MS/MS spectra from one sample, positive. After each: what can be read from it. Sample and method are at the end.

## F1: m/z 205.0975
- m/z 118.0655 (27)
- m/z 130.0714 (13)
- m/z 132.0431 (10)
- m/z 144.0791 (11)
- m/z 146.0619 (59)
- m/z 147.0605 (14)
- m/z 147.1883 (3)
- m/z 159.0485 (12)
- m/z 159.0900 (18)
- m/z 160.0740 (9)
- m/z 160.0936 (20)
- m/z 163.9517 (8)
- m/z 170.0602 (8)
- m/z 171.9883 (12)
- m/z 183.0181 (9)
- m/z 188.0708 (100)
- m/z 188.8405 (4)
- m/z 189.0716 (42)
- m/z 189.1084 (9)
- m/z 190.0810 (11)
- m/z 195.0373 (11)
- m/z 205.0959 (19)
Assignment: The ion is C11H13N2O2+. This scan alone may not settle the call. Some main peaks are unassigned, so the spectrum may be mixed. Eluted at 47 s.

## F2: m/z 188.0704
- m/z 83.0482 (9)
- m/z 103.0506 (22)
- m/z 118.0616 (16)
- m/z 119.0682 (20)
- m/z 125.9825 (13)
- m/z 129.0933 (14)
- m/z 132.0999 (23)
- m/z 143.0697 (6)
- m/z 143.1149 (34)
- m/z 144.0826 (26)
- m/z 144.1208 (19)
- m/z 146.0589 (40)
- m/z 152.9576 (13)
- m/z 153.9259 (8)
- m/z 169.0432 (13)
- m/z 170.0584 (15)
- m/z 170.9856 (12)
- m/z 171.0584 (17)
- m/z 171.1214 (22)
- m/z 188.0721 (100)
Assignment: Mass differences fit H2O to 170.0584, C2H2O to 146.0589. Formula: undetermined. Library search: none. Eluted at 49 s.

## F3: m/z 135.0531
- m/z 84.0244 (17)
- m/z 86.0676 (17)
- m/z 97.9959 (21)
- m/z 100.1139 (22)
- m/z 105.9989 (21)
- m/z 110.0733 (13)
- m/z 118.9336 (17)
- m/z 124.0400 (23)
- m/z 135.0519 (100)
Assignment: Best ion formula, uncertain: C5H8N2NaO+. This ion alone may not settle the call. Some main peaks are unassigned, so the spectrum may be mixed. Eluted at 50 s.

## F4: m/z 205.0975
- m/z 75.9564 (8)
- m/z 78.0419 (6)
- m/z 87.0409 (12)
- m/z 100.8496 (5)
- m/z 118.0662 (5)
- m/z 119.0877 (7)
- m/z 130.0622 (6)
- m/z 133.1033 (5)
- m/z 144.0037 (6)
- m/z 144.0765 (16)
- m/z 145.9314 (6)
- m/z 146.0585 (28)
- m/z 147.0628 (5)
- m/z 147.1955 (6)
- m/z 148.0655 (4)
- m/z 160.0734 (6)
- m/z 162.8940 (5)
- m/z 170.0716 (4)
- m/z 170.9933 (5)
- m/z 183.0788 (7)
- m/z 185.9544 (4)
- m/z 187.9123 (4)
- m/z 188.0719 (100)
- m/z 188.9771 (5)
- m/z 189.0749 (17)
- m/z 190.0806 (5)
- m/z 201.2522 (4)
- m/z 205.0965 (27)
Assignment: Best ion formula, uncertain: C11H13N2O2+. This scan alone may not settle the call. Eluted at 51 s.

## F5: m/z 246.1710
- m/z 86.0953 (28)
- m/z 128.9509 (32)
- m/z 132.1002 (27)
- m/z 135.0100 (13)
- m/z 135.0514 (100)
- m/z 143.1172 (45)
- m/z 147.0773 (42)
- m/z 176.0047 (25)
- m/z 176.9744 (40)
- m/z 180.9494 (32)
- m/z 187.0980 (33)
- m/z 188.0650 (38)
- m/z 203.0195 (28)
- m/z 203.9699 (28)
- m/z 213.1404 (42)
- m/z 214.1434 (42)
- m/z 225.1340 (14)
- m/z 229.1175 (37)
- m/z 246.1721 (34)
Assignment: Mass differences fit CH4O to 214.1434. Small ions: 86.0953 C5H12N+. Commonly read as 86.0953 (leucine or isoleucine immonium), though other structures fit. Formula: undetermined. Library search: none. Eluted at 53 s.

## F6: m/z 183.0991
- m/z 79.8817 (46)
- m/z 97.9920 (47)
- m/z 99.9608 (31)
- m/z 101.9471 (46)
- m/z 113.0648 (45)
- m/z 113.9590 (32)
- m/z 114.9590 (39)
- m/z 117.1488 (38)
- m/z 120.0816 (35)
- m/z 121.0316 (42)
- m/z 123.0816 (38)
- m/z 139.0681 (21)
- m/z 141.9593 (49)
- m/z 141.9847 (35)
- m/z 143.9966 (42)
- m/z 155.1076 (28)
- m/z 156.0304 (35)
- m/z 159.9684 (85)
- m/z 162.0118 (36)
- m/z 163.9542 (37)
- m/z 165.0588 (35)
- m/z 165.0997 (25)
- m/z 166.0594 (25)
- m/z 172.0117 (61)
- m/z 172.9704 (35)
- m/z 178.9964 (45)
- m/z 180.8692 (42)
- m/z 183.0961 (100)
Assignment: Formula: undetermined. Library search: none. Eluted at 54 s.

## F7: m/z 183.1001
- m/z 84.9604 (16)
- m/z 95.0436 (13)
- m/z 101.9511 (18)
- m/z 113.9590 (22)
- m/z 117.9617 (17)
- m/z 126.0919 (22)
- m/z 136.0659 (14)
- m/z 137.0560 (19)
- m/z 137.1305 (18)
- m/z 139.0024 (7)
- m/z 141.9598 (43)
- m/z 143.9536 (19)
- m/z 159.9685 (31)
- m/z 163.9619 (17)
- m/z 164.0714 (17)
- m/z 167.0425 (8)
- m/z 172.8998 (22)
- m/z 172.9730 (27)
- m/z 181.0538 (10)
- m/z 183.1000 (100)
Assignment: Mass differences fit C2H6O to 137.0560. Small ions: 126.0919 C7H12NO+. Formula: undetermined. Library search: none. Eluted at 60 s.

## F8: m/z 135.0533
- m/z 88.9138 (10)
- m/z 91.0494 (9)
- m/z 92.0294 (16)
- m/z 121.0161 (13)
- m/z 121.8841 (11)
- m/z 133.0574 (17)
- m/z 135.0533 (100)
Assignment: Best ion formula, uncertain: C5H8N2NaO+. This ion alone may not settle the call. Eluted at 62 s.

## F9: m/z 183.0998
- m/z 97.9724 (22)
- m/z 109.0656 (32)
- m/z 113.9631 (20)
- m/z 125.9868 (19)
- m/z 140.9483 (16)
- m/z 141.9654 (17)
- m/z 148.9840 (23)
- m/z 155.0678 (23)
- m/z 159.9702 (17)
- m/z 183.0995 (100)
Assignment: Tentatively Ethyl 3-hydroxyhexanoate, CCCC(O)CC(=O)OCC (C8H16O3, [M+Na]+). Eluted at 79 s.

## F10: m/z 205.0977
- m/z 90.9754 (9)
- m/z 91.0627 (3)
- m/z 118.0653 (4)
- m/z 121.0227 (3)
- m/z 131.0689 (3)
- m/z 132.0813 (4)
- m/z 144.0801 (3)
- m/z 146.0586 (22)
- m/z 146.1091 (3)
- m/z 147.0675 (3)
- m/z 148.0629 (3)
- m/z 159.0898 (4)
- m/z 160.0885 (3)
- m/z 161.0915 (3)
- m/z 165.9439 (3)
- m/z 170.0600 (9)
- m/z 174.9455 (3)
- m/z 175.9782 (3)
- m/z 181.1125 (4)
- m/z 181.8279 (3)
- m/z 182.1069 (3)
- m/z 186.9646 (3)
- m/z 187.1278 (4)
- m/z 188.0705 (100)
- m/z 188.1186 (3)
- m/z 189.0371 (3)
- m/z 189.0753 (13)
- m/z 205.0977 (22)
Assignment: Likely Tryptophan, NC(Cc1c[nH]c2ccccc12)C(=O)O (C11H12N2O2, [M+H]+). Class: Indoles and derivatives. This scan alone may not settle the call. Estimated probability 0.86. Eluted at 82 s.
Chance of each structure for C11H12N2O2 [M+H]+: Tryptophan, NC(Cc1c[nH]c2ccccc12)C(=O)O, p=0.86; other, p=0.14
Annotated peaks: m/z 132.0813 C9H10N+ (loss of C2H3NO2); m/z 170.0600 C11H8NO+ (loss of H2O + NH3); m/z 188.0705 C11H10NO2+ (loss of NH3); m/z 205.0977 C11H13N2O2+ precursor

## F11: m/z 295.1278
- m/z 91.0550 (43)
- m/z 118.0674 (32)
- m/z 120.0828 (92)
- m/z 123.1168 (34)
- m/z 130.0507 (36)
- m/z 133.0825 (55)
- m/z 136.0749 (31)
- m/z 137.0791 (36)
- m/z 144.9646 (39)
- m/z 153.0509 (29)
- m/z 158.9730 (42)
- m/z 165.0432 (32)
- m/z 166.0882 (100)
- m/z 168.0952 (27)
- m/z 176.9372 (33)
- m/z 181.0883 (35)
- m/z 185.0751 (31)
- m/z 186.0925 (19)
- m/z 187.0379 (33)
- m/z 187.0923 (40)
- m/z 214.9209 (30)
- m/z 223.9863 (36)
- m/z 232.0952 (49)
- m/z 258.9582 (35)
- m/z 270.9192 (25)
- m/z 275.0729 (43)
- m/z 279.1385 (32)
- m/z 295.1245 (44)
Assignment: Small ions: 130.0507 C5H8NO3+, 123.1168 C9H15+, 91.0550 C7H7+. Commonly read as 91.0550 (benzyl or tropylium), though other structures fit. Formula: undetermined. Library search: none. Eluted at 121 s.

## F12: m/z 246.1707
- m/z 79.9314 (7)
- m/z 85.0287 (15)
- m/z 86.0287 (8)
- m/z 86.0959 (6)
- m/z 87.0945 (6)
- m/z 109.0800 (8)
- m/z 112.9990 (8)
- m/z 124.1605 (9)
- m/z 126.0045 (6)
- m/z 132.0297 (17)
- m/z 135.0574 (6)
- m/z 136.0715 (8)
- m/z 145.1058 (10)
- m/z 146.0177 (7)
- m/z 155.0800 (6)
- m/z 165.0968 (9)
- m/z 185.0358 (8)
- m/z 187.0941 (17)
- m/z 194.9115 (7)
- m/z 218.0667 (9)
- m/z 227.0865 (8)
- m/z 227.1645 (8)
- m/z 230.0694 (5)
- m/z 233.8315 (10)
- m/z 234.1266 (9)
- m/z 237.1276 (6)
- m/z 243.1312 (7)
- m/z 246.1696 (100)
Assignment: Mass differences fit C3H9N to 187.0941. Small ions: 86.0959 C5H12N+, 85.0287 C4H5O2+. Commonly read as 86.0959 (leucine or isoleucine immonium), though other structures fit. Formula: undetermined. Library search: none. Eluted at 124 s.

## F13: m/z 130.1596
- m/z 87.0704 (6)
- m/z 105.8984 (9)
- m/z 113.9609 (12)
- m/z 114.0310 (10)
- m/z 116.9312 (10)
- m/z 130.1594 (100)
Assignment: Best ion formula, uncertain: C8H20N+. Eluted at 127 s.

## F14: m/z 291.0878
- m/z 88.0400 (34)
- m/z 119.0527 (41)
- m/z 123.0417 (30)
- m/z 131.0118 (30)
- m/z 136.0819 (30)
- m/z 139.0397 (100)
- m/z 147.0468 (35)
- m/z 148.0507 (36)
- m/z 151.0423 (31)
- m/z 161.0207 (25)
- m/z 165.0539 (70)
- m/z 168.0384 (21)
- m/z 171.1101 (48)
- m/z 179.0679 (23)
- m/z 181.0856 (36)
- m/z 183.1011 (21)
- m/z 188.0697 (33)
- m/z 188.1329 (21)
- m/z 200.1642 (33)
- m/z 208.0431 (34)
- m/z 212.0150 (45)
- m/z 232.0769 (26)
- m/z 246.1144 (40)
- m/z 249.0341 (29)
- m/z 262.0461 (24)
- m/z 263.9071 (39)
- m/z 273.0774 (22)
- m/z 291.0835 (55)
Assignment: Small ions: 139.0397 C7H7O3+, 88.0400 C3H6NO2+. Formula: undetermined. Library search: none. Eluted at 129 s.

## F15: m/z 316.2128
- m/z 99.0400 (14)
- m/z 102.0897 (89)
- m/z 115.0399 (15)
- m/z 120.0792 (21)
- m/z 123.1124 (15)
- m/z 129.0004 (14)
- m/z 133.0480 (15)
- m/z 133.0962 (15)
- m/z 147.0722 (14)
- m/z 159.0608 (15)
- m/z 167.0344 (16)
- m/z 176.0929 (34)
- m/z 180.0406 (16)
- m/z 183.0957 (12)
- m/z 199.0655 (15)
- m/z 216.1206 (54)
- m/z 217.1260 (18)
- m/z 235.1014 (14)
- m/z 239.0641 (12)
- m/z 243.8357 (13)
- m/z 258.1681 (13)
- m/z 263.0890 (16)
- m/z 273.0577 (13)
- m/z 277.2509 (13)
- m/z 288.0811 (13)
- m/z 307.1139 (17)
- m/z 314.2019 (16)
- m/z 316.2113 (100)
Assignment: Best ion formula, uncertain: C16H30NO5+. This scan alone may not settle the call. Some main peaks are unassigned, so the spectrum may be mixed. Eluted at 130 s.

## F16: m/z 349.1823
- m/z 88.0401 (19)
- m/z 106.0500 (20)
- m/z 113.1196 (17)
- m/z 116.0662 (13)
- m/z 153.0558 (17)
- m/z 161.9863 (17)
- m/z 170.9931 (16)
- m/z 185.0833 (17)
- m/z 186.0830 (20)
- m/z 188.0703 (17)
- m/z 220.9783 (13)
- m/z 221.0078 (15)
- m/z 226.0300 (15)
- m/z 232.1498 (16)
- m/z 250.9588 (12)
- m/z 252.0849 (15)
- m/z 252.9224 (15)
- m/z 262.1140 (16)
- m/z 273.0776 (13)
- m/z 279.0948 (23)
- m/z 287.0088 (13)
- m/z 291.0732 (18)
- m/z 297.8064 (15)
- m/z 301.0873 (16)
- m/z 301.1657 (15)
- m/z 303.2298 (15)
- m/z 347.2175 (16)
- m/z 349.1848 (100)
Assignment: Small ions: 106.0500 C3H8NO3+, 88.0401 C3H6NO2+. Formula: undetermined. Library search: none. Eluted at 133 s.

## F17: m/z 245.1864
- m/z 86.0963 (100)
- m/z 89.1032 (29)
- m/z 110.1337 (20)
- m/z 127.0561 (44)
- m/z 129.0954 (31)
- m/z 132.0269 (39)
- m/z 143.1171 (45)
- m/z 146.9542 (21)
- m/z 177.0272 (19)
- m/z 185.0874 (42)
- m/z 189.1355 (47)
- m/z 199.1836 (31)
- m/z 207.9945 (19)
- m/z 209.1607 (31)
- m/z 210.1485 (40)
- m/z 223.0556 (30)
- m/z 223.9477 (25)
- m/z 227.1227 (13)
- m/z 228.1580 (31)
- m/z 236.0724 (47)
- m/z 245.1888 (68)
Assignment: Mass differences fit NH3 to 228.1580. Small ions: 86.0963 C5H12N+. Commonly read as 86.0963 (leucine or isoleucine immonium), though other structures fit. Formula: undetermined. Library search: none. Eluted at 139 s.

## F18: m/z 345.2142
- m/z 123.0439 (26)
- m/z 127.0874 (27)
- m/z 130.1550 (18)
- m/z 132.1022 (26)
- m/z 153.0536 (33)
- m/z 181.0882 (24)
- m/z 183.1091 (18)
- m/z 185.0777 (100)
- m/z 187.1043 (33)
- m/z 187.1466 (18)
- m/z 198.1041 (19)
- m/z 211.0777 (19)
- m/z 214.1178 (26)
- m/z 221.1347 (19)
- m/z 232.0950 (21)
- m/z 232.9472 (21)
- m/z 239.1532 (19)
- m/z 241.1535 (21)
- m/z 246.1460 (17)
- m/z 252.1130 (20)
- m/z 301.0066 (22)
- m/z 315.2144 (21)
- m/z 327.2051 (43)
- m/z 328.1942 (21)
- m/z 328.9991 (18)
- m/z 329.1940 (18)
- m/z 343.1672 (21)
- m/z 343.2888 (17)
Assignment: Small ions: 127.0874 C6H11N2O+. Formula: undetermined. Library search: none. Eluted at 143 s.

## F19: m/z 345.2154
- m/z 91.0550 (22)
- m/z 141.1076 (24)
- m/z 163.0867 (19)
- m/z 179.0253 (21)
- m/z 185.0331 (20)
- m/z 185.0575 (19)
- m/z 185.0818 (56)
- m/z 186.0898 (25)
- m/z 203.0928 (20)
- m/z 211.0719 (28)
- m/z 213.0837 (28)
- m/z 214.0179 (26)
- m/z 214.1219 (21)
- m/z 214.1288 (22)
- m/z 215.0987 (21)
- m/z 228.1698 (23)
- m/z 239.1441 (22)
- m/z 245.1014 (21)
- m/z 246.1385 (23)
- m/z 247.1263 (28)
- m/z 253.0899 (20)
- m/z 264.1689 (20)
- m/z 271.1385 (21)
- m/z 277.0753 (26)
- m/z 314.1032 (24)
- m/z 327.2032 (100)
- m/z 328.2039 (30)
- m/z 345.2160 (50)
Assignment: Mass differences fit H2O to 327.2032. Small ions: 91.0550 C7H7+. Commonly read as 91.0550 (benzyl or tropylium), though other structures fit. Formula: undetermined. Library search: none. Eluted at 146 s.

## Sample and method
Sample origin: Homo sapiens
MS platform: maXis
Method: C18 reverse phase, ESI positive, maXis
Clinical group: healthy
Extract: ethanol-water (1:1)
Material: hand skin swab
Data set: Trace detection of skin molecules on objects Volunteers 1-11 MS/MS Data
